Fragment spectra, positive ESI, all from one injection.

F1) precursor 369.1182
strong (>30%): 157.1012 [C12H13+] 159.0804 [C11H11O+] 173.0959 [C12H13O+] 185.0962 [C13H13O+] 189.0906 [C12H13O2+] 201.0904 [C13H13O2+] 215.1075 [C14H15O2+] 217.0868 [C13H13O3+] 231.1006 241.0862 [C15H13O3+] 241.1221 243.1008 245.0802 [C14H13O4+] 259.0968 [C15H15O4+] 277.1090 287.0923 [C16H15O5+] 287.1291 305.1037 305.1412 315.1237 323.1161 333.0996 333.1371 334.1318 351.1142 351.1532 352.1434 369.1237
ID: Best ion formula, uncertain: C17H21O9+. Eluted at 189 s.

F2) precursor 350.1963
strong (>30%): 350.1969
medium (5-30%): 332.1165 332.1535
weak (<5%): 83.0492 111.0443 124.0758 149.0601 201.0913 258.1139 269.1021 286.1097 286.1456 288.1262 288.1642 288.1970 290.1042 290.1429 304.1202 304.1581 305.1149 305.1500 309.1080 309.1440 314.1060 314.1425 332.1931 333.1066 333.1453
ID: Best ion formula, uncertain: C19H28NO5+. This scan alone may not settle the call. Eluted at 190 s.

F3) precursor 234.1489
strong (>30%): 234.1490 [C14H20NO2+ (precursor)]
weak (<5%): 104.0706 [C4H10NO2+] 109.0647 [C7H9O+] 110.0601 [C6H8NO+] 111.0439 [C6H7O2+] 124.0756 [C7H10NO+] 146.0965 [C10H12N+] 147.1043 [C10H13N+•] 152.0705 [C8H10NO2+] 160.0760 [C10H10NO+] 174.0911 [C11H12NO+] 174.1278 [C12H16N+] 175.0869 184.0975 188.0025 188.0700 188.1070 [C12H14NO+] 188.1433 [C13H18N+] 189.1029 190.1223 [C12H16NO+] 202.1228 [C13H16NO+] 206.1181 [C12H16NO2+] 216.0286 216.0650 216.1023 216.1209 216.1391 [C14H18NO+] 217.0975
ID: Ion formula C14H20NO2+; adduct and structure open. Eluted at 189 s.

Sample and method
Source given for the study: environmental samples
Acquired on: Q Exactive
Study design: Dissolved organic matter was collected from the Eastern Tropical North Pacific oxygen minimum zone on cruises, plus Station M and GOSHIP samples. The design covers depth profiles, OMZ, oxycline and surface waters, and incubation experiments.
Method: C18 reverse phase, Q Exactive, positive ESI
Extract: solid phase extraction (PPL), methanol
Material: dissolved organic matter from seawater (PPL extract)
Dataset: Lab ETNP 2017 and 2018
Repository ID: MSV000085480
